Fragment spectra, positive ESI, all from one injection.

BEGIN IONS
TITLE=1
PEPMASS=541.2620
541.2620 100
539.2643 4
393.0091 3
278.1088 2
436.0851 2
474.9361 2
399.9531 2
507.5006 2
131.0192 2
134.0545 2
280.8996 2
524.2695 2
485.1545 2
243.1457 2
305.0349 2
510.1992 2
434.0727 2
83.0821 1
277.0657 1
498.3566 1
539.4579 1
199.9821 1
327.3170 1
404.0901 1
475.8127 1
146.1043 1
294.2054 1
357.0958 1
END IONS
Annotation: Ion formula C22H46KO12+; adduct and structure open. This ion alone may not settle the call. tR 2.7 min.

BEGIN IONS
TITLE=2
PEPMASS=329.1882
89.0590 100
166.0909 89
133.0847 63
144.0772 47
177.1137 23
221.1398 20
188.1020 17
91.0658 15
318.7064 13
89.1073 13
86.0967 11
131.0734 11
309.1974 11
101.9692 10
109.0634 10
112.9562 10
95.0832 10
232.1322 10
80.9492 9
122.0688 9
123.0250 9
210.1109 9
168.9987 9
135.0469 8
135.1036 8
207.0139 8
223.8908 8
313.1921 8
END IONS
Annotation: Low-mass fragments fit 89.1073 C4H13N2+, 89.0590 C4H9O2+, 86.0967 C5H12N+. tR 2.9 min.

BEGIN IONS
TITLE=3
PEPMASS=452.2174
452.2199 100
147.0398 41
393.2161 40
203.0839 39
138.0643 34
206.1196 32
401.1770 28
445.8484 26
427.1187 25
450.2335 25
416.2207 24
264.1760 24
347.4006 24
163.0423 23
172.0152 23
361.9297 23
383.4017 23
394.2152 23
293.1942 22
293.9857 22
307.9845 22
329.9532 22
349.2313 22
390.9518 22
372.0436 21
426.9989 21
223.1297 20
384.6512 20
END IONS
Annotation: Best ion formula, uncertain: C25H30N3O5+. This ion alone may not settle the call. tR 2.5 min.

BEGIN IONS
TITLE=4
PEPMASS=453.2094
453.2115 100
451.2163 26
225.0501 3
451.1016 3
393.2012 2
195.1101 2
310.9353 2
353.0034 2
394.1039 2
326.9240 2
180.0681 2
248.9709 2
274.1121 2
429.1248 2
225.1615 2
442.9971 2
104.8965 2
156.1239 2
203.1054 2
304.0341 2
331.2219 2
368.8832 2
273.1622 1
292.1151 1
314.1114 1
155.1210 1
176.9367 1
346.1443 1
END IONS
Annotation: Best ion formula, uncertain: C18H38KO10+. This ion alone may not settle the call. tR 2.5 min.

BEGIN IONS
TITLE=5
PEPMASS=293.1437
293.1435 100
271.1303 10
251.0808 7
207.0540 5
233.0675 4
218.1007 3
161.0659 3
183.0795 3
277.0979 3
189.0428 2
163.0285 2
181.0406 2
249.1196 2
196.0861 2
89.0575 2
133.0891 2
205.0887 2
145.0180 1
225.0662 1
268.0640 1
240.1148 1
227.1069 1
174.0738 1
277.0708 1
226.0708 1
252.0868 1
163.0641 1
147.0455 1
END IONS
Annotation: Likely calcium adduct ion: CaC15H25O3+. tR 2.7 min.

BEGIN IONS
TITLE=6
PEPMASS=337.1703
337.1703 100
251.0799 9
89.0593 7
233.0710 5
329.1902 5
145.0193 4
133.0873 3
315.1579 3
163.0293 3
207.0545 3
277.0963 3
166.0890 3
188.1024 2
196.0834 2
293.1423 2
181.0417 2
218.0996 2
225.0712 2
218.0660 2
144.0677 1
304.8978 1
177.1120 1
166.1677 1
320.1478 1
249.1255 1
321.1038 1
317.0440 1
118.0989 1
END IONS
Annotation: Low-mass fragments fit 118.0989 C4H12N3O+, 89.0593 C4H9O2+. tR 2.9 min.

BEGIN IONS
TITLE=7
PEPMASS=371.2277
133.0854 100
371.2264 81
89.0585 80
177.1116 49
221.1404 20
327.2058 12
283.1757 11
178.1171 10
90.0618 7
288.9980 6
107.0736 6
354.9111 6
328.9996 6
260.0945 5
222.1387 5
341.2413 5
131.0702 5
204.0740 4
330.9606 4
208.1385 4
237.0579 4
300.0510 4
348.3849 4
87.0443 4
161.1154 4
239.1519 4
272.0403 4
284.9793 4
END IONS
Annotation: [M+H]+ of C16H34O9, probably Octaethylene glycol, OCCOCCOCCOCCOCCOCCOCCOCCO. A better scan would help confirm this. tR 2.3 min.
Chance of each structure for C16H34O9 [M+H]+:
- Octaethylene glycol, OCCOCCOCCOCCOCCOCCOCCOCCO 0.86
- other 0.14
Annotated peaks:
- 371.2264: C16H35O9+ (precursor)
- 283.1757: C12H27O7+
- 177.1116: C8H17O4+
- 133.0854: C6H13O3+
- 131.0702: C6H11O3+
- 89.0585: C4H9O2+
- 87.0443: C4H7O2+

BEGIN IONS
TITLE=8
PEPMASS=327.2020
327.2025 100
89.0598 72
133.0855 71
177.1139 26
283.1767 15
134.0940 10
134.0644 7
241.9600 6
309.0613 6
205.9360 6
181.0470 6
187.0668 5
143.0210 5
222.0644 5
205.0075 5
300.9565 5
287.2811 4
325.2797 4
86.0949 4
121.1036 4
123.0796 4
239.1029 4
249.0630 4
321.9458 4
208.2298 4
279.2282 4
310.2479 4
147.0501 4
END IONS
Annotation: Tentatively heptaethylene glycol, OCCOCCOCCOCCOCCOCCOCCO (C14H30O8, [M+H]+). tR 2.1 min.
Chance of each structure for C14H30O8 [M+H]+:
- heptaethylene glycol, OCCOCCOCCOCCOCCOCCOCCO 0.56
- other 0.44
Annotated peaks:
- 327.2025: C14H31O8+ (precursor)
- 283.1767: C12H27O7+
- 133.0855: C6H13O3+
- 123.0796: C8H11O+
- 89.0598: C4H9O2+

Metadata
Organism or sample type: Homo sapiens
Mass spectrometer: impact
Preparation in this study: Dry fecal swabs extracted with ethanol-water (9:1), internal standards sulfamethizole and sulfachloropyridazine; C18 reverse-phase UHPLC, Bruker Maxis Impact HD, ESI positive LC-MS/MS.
Material: feces
Method: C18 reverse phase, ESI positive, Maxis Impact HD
Clinical group: healthy
Time: day 18
Extract: ethanol-water (9:1)
Study: Malawi Legume Study
